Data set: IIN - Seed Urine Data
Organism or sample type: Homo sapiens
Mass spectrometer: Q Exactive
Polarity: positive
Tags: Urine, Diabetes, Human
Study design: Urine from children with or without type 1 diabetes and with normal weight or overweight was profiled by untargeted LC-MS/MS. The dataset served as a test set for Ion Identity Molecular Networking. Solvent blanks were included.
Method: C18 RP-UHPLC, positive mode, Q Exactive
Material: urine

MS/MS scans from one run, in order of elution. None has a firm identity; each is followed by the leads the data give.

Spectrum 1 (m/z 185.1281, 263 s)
83.086 : 9.00 C6H11+ (C3H6N2O2 lost) / 84.960 : 32.64 / 98.060 : 8.75 C5H8NO+ (C4H9NO lost) / 98.987 : 5.20 / 100.076 : 7.13 C5H10NO+ (C4H7NO lost) / 102.970 : 8.59 / 107.085 : 4.14 C8H11+ (CH6N2O2 lost) / 109.065 : 4.87 C7H9O+ (C2H8N2O lost) / 116.997 : 7.61 / 125.107 : 25.78 C7H13N2+ (C2H4O2 lost) / 126.055 : 7.94 C6H8NO2+ (C3H9N lost) / 126.091 : 100.00 C7H12NO+ (C2H5NO lost) / 135.008 : 11.60 / 138.055 : 15.53 / 143.118 : 12.61 C7H15N2O+ (C2H2O lost) / 144.065 : 6.70 / 163.003 : 19.18 / 185.129 : 19.62 precursor
Identity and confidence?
C9H17N2O2+; most likely C9H16N2O2 as [M+H]+. No structure assigned. Confidence 0.76.
Ranked candidates for C9H16N2O2 [M+H]+: 46% N-[3-(2-oxopyrrolidin-1-yl)propyl]acetamide, CC(=O)NCCCN1CCCC1=O; 54% other

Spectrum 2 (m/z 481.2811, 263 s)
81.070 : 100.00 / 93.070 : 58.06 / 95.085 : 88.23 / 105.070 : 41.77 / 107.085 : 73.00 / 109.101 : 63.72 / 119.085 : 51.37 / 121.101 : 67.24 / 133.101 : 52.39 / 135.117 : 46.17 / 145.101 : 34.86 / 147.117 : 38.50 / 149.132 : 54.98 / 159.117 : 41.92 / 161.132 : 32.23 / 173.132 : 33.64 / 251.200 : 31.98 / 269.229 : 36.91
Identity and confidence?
By mass alone: 173.132 C13H17+, 161.132 C12H17+, 159.117 C12H15+, 149.132 C11H17+, 147.117 C11H15+, 145.101 C11H13+, 135.117 C10H15+, 133.101 C10H13+, 121.101 C9H13+, 119.085 C9H11+, 109.101 C8H13+, 107.085 C8H11+, 105.070 C8H9+, 95.085 C7H11+, 93.070 C7H9+, 81.070 C6H9+. Tentative formulas, best first: C26H41O8+ (96% of fragment height). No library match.

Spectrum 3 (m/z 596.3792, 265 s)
84.045 : 17.64 C4H6NO+ / 96.044 : 3.29 / 98.060 : 4.28 C5H8NO+ / 114.066 : 3.37 / 126.055 : 72.17 C6H8NO2+ / 127.058 : 7.09 / 135.117 : 4.01 C10H15+ / 138.055 : 100.00 C7H8NO2+ / 139.059 : 7.25 / 144.066 : 21.31 C6H10NO3+ / 147.117 : 3.00 / 168.066 : 39.65 C8H10NO3+ / 169.069 : 3.31 / 186.076 : 37.94 C8H12NO4+ / 204.087 : 93.70 C8H14NO5+ / 205.090 : 10.61 / 357.279 : 4.30 C24H37O2+ / 361.204 : 3.61
Annotation?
[M+H]+ of C32H53NO9; a weak lead is CC(=O)NC1C(OC2CC3C4CCC(C(C)CCC(=O)O)C4(C)CCC3C3(C)CCC(O)CC23)OC(CO)C(O)C1O or something close to it. Class: Steroids and steroid derivatives. Confidence 0.52.
Ranked candidates for C32H53NO9 [M+H]+: 11% CC(=O)NC1C(OC2CC3C4CCC(C(C)CCC(=O)O)C4(C)CCC3C3(C)CCC(O)CC23)OC(CO)C(O)C1O; 8% CC(=O)NC1C(OC2CCC3(C)C(C2)CC(O)C2C3CCC3(C)C(C(C)CCC(=O)O)CCC23)OC(CO)C(O)C1O; 5% CC(=O)NC1C(OC2CC3CC(O)CCC3(C)C3CCC4(C)C(C(C)CCC(=O)O)CCC4C23)OC(CO)C(O)C1O; 5% CC(=O)NC1C(OC2CCC3(C)C(CCC4C3CC(O)C3(C)C(C(C)CCC(=O)O)CCC43)C2)OC(CO)C(O)C1O; 4% CC(=O)NC1C(OC2CCC3(C)C(C2)C(O)CC2C4CCC(C(C)CCC(=O)O)C4(C)CCC23)OC(CO)C(O)C1O; 67% other

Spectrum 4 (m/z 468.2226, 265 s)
69.070 : 2.66 / 81.070 : 3.06 / 85.028 : 2.25 / 95.086 : 2.27 / 97.065 : 2.39 / 107.086 : 2.33 / 109.101 : 2.77 / 114.066 : 6.01 / 114.091 : 2.76 / 123.044 : 100.00 C7H7O2+ / 124.047 : 3.02 / 135.117 : 8.92 C10H15+ / 153.127 : 13.84 C10H17O+ / 170.154 : 32.03 C10H20NO+ / 182.154 : 8.97 C11H20NO+ / 292.190 : 21.52 C17H26NO3+ (C6H8O6 lost) / 293.211 : 2.04
Identity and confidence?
Tentative composition C23H34NO9+. Confidence 0.51.

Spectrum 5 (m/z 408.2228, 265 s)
67.055 : 4.26 C5H7+ / 69.070 : 2.28 / 81.070 : 32.89 C6H9+ / 95.086 : 27.10 C7H11+ / 114.066 : 4.35 / 137.132 : 64.45 C10H17+ / 138.136 : 3.67 / 155.143 : 100.00 C10H19O+ / 156.146 : 5.86 / 161.132 : 3.18 / 179.143 : 2.22 / 197.154 : 4.37 C12H21O2+ / 215.164 : 32.08 C12H23O3+ (C6H11NO6 lost) / 216.168 : 2.29
Best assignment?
C18H34NO9+; most likely C18H30O9 as [M+NH4]+. No structure assigned. Confidence 0.82.

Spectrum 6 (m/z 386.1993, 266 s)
69.070 : 37.89 C5H9+ / 70.065 : 11.67 C4H8N+ / 81.070 : 10.14 C6H9+ / 85.028 : 13.95 C4H5O2+ / 88.039 : 21.09 C3H6NO2+ / 93.070 : 10.83 C7H9+ / 97.011 : 11.43 C5H5S+ / 105.070 : 9.61 C8H9+ / 114.055 : 58.30 C5H8NO2+ / 116.071 : 9.91 C5H10NO2+ / 123.026 : 13.68 C7H7S+ / 142.050 : 21.07 C6H8NO3+ / 158.045 : 10.76 C6H8NO4+ / 160.060 : 100.00 C6H10NO4+ / 262.162 : 11.86 C16H24NS+ (C3H8O5 lost) / 308.167 : 23.84 C17H26NO2S+ (C2H6O3 lost) / 322.183 : 27.76 C18H28NO2S+ (CH2O2 + H2O lost) / 368.189 : 9.85 C19H30NO4S+ (H2O lost)
Which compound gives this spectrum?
Tentative composition C19H32NO5S+. Confidence 0.81.

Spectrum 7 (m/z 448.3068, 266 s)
76.039 : 44.68 C2H6NO2+ / 81.070 : 53.96 C6H9+ / 93.070 : 34.28 C7H9+ / 95.086 : 41.46 C7H11+ / 107.086 : 46.26 C8H11+ / 109.101 : 30.40 C8H13+ / 119.086 : 44.56 C9H11+ / 121.101 : 22.67 C9H13+ / 135.080 : 21.89 C9H11O+ / 147.117 : 23.25 C11H15+ / 159.117 : 29.25 C12H15+ / 209.135 : 26.49 / 212.237 : 36.77 C14H30N+ / 227.144 : 22.22 C16H19O+ / 254.248 : 100.00 C16H32NO+ (C10H10O4 lost) / 319.242 : 51.03 C24H31+ (C2H11NO5 lost) / 337.253 : 62.70 C24H33O+ (C2H9NO4 lost) / 412.284 : 64.84 C26H38NO3+ (2 H2O lost)
Annotation?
Tentative composition C26H42NO5+. This scan alone may not settle the call. Confidence 0.76.

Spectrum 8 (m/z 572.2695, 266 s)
58.066 : 8.20 / 59.073 : 14.98 / 81.070 : 9.01 C6H9+ / 85.028 : 30.13 C4H5O2+ / 89.060 : 9.39 C4H9O2+ / 133.086 : 6.14 C6H13O3+ / 144.102 : 27.86 / 169.104 : 5.59 / 197.081 : 100.00 C10H13O4+ / 229.126 : 10.39 / 243.147 : 13.82 / 257.157 : 16.46 / 274.182 : 7.68 / 298.200 : 5.65 C16H28NO4+ / 299.237 : 7.71 C21H31O+ / 379.304 : 11.34 / 392.279 : 10.08 C23H38NO4+ (C4H4O8 lost) / 393.285 : 8.07
Annotation?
Tentative composition C27H42NO12+. Confidence 0.76.

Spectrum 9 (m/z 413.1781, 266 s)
76.040 : 26.05 / 81.070 : 52.05 C6H9+ / 85.029 : 31.23 C4H5O2+ / 93.070 : 25.15 C7H9+ / 95.086 : 72.90 C7H11+ / 107.086 : 49.95 C8H11+ / 109.101 : 72.07 C8H13+ / 114.066 : 29.37 / 119.086 : 32.89 C9H11+ / 121.101 : 52.34 C9H13+ / 123.117 : 23.71 C9H15+ / 133.101 : 35.13 C10H13+ / 137.046 : 29.57 / 159.117 : 23.88 C12H15+ / 161.133 : 24.32 C12H17+ / 237.147 : 100.00 C12H22NaO3+ (C6H8O6 lost) / 237.184 : 94.14 C15H25O2+ (C3H5NaO7 lost) / 413.176 : 25.66 precursor
What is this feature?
C18H30NaO9+; most likely C18H30O9 as [M+Na]+. No structure assigned. Another ion of the same compound would help confirm this. Confidence 0.75.

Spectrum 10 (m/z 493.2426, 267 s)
81.070 : 29.47 C6H9+ / 95.085 : 34.03 C7H11+ / 107.085 : 35.77 C8H11+ / 109.101 : 26.54 C8H13+ / 119.085 : 42.92 C9H11+ / 121.101 : 62.55 C9H13+ / 123.117 : 27.12 C9H15+ / 127.039 : 36.23 C6H7O3+ / 133.101 : 38.06 C10H13+ / 135.117 : 25.34 C10H15+ / 147.117 : 25.88 C11H15+ / 149.132 : 31.54 C11H17+ / 189.164 : 41.77 C14H21+ / 191.179 : 28.74 C14H23+ / 203.179 : 58.45 C15H23+ / 229.122 : 21.78 C15H17O2+ / 299.200 : 49.58 C20H27O2+ (C6H10O7 lost) / 317.211 : 100.00 C20H29O3+ (C6H8O6 lost)
Annotation?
Tentative composition C26H37O9+. Confidence 0.56.

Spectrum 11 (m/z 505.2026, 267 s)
61.040 : 6.56 / 209.117 : 100.00 C12H17O3+ / 210.120 : 5.75 / 251.128 : 60.11 C14H19O4+ / 252.131 : 3.93 / 269.138 : 17.85 C14H21O5+
What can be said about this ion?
Tentative composition C24H34NaO10+. This scan alone may not settle the call. Confidence 0.56.

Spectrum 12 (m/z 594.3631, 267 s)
81.070 : 3.12 / 84.045 : 29.52 C4H6NO+ / 95.086 : 2.71 / 109.101 : 2.98 / 114.066 : 46.61 / 126.055 : 100.00 C6H8NO2+ / 138.055 : 51.56 C7H8NO2+ / 144.066 : 11.17 C6H10NO3+ / 147.117 : 2.57 / 159.118 : 3.77 / 168.066 : 19.59 C8H10NO3+ / 186.076 : 17.75 C8H12NO4+ / 204.087 : 90.92 C8H14NO5+ / 213.164 : 2.46 / 257.156 : 7.75 / 344.170 : 2.44 / 355.263 : 7.03 C24H35O2+ / 399.288 : 2.26
Identity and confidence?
[M+H]+ of C32H51NO9; a weak lead is CC(=O)NC1C(OC2C=C3CC(O)CCC3(C)C3CCC4(C)C(C(C)CCC(=O)O)CCC4C23)OC(CO)C(O)C1O or something close to it. Class: Steroids and steroid derivatives. Confidence 0.51.
Ranked candidates: 34% CC(=O)NC1C(OC2C=C3CC(O)CCC3(C)C3CCC4(C)C(C(C)CCC(=O)O)CCC4C23)OC(CO)C(O)C1O as [M+H]+; 8% CC(=O)NC1C(OC2CCC3(C)C(C2)C(O)C(O)C2C4CCC(C(C)CCC(=O)O)C4(C)CCC23)OC(CO)C(O)C1O as [M+H-H2O]+; 58% other

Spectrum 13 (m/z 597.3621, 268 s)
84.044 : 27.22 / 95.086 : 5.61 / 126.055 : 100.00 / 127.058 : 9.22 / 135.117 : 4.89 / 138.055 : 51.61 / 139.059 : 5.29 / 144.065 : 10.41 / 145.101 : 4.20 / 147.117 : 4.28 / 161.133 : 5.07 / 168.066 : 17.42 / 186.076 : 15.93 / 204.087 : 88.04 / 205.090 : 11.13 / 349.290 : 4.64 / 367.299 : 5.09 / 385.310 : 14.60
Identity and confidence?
Composition C32H53O10+; not identified further. This scan alone may not settle the call. Much of the strong signal is not assigned to this ion.

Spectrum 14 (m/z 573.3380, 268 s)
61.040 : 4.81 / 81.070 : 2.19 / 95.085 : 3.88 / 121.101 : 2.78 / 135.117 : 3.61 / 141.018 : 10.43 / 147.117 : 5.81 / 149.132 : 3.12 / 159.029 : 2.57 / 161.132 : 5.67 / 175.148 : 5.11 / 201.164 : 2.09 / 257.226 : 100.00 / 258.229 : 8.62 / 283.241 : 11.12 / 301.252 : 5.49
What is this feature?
Tentative formulas, best first: C28H49N2O10+ (100% of fragment height). Under C28H49N2O10+: fragment formulas: 301.252 C21H33O+, 283.241 C21H31+, 257.226 C19H29+, 175.148 C13H19+, 161.132 C12H17+, 147.117 C11H15+, 141.018 C6H5O4+. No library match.

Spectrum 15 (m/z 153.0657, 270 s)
56.965 : 2.04 / 61.040 : 2.09 / 68.008 : 2.15 / 71.049 : 1.15 C4H7O+ (C3H2N2O lost) / 77.013 : 8.42 C4HN2+ (C3H8O2 lost) / 86.018 : 2.86 / 88.023 : 1.43 / 89.023 : 1.26 / 93.070 : 0.97 / 100.029 : 3.08 / 107.049 : 0.91 / 110.060 : 3.55 C6H8NO+ (HNCO lost) / 122.024 : 1.12 C6H4NO2+ (CH5N lost) / 125.071 : 0.99 C6H9N2O+ (CO lost) / 126.055 : 2.78 C6H8NO2+ (HCN lost) / 135.044 : 4.22 / 136.039 : 3.26 C7H6NO2+ (NH3 lost) / 153.066 : 100.00 precursor
Which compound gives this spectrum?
[M+H]+ of C7H8N2O2, probably N1-Methyl-2-pyridone-5-carboxamide, Cn1cc(C(N)=O)ccc1=O. Confidence 0.85.
Ranked candidates for C7H8N2O2 [M+H]+: 85% N1-Methyl-2-pyridone-5-carboxamide, Cn1cc(C(N)=O)ccc1=O; 15% other

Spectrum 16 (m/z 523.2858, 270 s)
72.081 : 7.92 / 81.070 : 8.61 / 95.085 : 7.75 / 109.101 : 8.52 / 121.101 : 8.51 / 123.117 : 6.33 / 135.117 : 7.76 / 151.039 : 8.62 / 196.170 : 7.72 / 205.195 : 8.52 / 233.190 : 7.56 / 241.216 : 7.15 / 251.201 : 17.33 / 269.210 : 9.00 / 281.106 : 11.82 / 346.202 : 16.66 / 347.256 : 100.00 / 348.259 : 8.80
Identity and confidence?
Tentative composition C23H43N2O11+. This scan alone may not settle the call.

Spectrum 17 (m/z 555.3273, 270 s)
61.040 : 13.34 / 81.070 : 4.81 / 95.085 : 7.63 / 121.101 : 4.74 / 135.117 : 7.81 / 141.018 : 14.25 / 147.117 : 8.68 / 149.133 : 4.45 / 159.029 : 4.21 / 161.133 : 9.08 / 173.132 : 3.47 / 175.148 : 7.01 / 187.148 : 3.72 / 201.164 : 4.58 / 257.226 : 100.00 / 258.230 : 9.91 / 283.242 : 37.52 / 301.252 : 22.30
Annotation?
Tentative formulas, best first: C28H47N2O9+ (100% of fragment height). Under C28H47N2O9+: fragments: 301.252 C21H33O+, 283.242 C21H31+, 257.226 C19H29+, 201.164 C15H21+, 175.148 C13H19+, 161.133 C12H17+, 159.029 C6H7O5+, 149.133 C11H17+, 147.117 C11H15+, 141.018 C6H5O4+, 135.117 C10H15+, 121.101 C9H13+, 95.085 C7H11+, 81.070 C6H9+. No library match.

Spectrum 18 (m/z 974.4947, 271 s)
95.086 : 8.93 C7H11+ / 135.116 : 8.25 C10H15+ / 141.018 : 17.48 C6H5O4+ / 161.132 : 4.01 C12H17+ / 201.164 : 4.41 C15H21+ / 209.117 : 75.15 C12H17O3+ / 251.128 : 100.00 C14H19O4+ / 252.132 : 4.17 / 257.226 : 86.77 C19H29+ / 258.230 : 9.59 / 269.138 : 39.89 C14H21O5+ / 283.242 : 31.08 C21H31+ / 301.252 : 38.23 C21H33O+ / 319.264 : 4.18 C21H35O2+ / 409.150 : 3.69 / 414.299 : 11.23 C26H40NO3+ / 427.158 : 7.95 C20H27O10+ / 447.344 : 3.50
Which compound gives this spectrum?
Tentative composition C47H76NO20+. Confidence 0.51.

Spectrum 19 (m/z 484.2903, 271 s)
81.070 : 4.41 C6H9+ / 121.101 : 3.64 / 133.101 : 3.65 / 135.117 : 5.97 C10H15+ / 141.018 : 26.25 C6H5O4+ / 145.101 : 10.17 C11H13+ / 147.117 : 7.10 C11H15+ / 159.117 : 7.36 C12H15+ / 161.132 : 4.68 C12H17+ / 173.132 : 7.73 C13H17+ / 199.148 : 9.07 C15H19+ / 215.179 : 12.39 C16H23+ / 255.210 : 100.00 C19H27+ / 256.214 : 9.52 / 273.221 : 53.03 C19H29O+ / 274.224 : 5.03 / 291.231 : 14.53 C19H31O2+ (C6H11NO6 lost) / 431.242 : 4.16 C25H35O6+ (2 H2O + NH3 lost)
What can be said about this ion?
Likely Androsterone glucuronide, CC12CCC3C(CCC4CC(OC5OC(C(=O)O)C(O)C(O)C5O)CCC43C)C1CCC2=O or a close isomer (C25H38O8, [M+NH4]+). Confidence 0.75.
Ranked candidates for C25H38O8 [M+NH4]+: 75% Androsterone glucuronide, CC12CCC3C(CCC4CC(OC5OC(C(=O)O)C(O)C(O)C5O)CCC43C)C1CCC2=O; 5% 5alpha-dihydrotestosterone 17-O-(beta-glucuronate), CC12CCC(=O)CC1CCC1C2CCC2(C)C(OC3OC(C(=O)O)C(O)C(O)C3O)CCC12; 20% other

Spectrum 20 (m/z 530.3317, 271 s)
61.040 : 100.00 / 81.070 : 21.83 C6H9+ / 95.085 : 32.93 C7H11+ / 121.101 : 20.85 C9H13+ / 133.101 : 19.95 C10H13+ / 135.117 : 27.22 C10H15+ / 141.018 : 59.62 C6H5O4+ / 147.117 : 20.30 C11H15+ / 149.133 : 17.37 C11H17+ / 151.112 : 26.15 C10H15O+ / 161.133 : 17.70 C12H17+ / 189.164 : 15.91 C14H21+ / 255.210 : 33.47 C19H27+ / 256.214 : 34.06 / 257.225 : 64.75 C19H29+ / 274.224 : 15.95 / 283.241 : 98.29 C21H31+ / 301.251 : 90.53 C21H33O+
What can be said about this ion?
Tentative composition C27H48NO9+. Confidence 0.50.
Ranked candidates for C27H44O9 [M+NH4]+: 12% Pregnanetriol 3a-O-b-glucuronide, CC(O)C1(O)CCC2C3CCC4CC(OC5OC(C(=O)O)C(O)C(O)C5O)CCC4(C)C3CCC21C; 88% other

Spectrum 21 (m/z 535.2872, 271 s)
81.070 : 12.26 C6H9+ / 86.097 : 8.15 / 95.086 : 16.94 C7H11+ / 109.101 : 8.57 C8H13+ / 121.101 : 9.09 C9H13+ / 123.117 : 9.05 C9H15+ / 135.117 : 6.60 C10H15+ / 137.132 : 7.01 C10H17+ / 179.107 : 24.60 C11H15O2+ / 305.246 : 12.49 C20H33O2+ / 306.251 : 7.28 / 323.259 : 6.22 C20H35O3+ / 341.209 : 11.19 C20H30NaO3+ (C7H14O6 lost) / 358.207 : 10.73 / 359.219 : 100.00 C20H32NaO4+ (C7H12O5 lost) / 359.257 : 38.84 C23H35O3+ (C4H9NaO6 lost) / 360.220 : 15.23 / 535.294 : 20.62 precursor
What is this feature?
C27H44NaO9+; most likely C27H44O9 as [M+Na]+. No structure assigned. Confidence 0.76.

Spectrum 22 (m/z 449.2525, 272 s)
76.039 : 9.55 / 81.070 : 9.55 C6H9+ / 95.085 : 8.18 C7H11+ / 107.086 : 8.63 C8H11+ / 123.117 : 10.05 C9H15+ / 133.101 : 8.73 C10H13+ / 135.117 : 9.32 C10H15+ / 141.018 : 9.36 C6H5O4+ / 145.101 : 19.43 C11H13+ / 147.117 : 19.98 C11H15+ / 159.117 : 19.40 C12H15+ / 161.133 : 15.00 C12H17+ / 173.133 : 15.52 C13H17+ / 199.148 : 7.80 C15H19+ / 213.147 : 9.23 / 255.211 : 100.00 C19H27+ (C6H10O7 lost) / 256.214 : 9.60 / 273.221 : 15.08 C19H29O+ (C6H8O6 lost)
Annotation?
Tentative composition C25H37O7+. This scan alone may not settle the call. Confidence 0.81.

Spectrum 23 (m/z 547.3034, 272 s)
81.070 : 12.49 C6H9+ / 85.029 : 29.74 C4H5O2+ / 95.086 : 14.65 C7H11+ / 107.085 : 10.78 C8H11+ / 111.044 : 20.35 C6H7O2+ / 119.085 : 11.36 C9H11+ / 121.101 : 11.19 C9H13+ / 122.027 : 18.79 C3H8NO2S+ / 130.050 : 11.16 C5H8NO3+ / 161.133 : 15.47 C12H17+ / 163.148 : 14.31 C12H19+ / 201.163 : 12.45 C15H21+ / 223.170 : 11.43 C14H23O2+ / 321.258 : 15.88 / 325.200 : 14.21 C18H29O5+ / 371.279 : 13.35 C21H39O5+ (C5H8N2O3S lost) / 414.300 : 100.00 / 547.302 : 54.39 precursor
What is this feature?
Tentative composition C26H47N2O8S+. Another ion of the same compound would help confirm this. Confidence 0.69.

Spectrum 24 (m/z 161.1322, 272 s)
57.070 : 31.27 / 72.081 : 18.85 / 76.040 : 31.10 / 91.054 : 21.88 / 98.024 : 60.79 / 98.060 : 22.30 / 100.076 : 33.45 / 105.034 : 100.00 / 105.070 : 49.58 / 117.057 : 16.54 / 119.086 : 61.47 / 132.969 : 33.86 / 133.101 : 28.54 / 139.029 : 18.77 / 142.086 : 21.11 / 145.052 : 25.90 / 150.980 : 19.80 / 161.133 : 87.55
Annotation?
Composition C12H17+; not identified further. This scan alone may not settle the call. Much of the strong signal is not assigned to this ion.

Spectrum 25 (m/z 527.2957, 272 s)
61.040 : 100.00 / 81.070 : 2.46 / 133.101 : 2.42 / 135.117 : 3.61 / 141.018 : 8.11 C6H5O4+ / 145.101 : 5.70 C11H13+ / 147.117 : 3.91 / 159.117 : 5.48 C12H15+ / 161.132 : 3.25 / 173.132 : 4.82 C13H17+ / 199.148 : 6.88 C15H19+ / 215.180 : 9.42 C16H23+ / 255.211 : 76.76 C19H27+ / 256.214 : 7.58 / 273.221 : 39.48 C19H29O+ / 274.224 : 3.57 / 291.231 : 9.73 C19H31O2+ / 431.242 : 4.71 C25H35O6+ (C4H9NaO lost)
Identity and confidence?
Tentative composition C29H44NaO7+. Another ion of the same compound would help confirm this. Confidence 0.83.
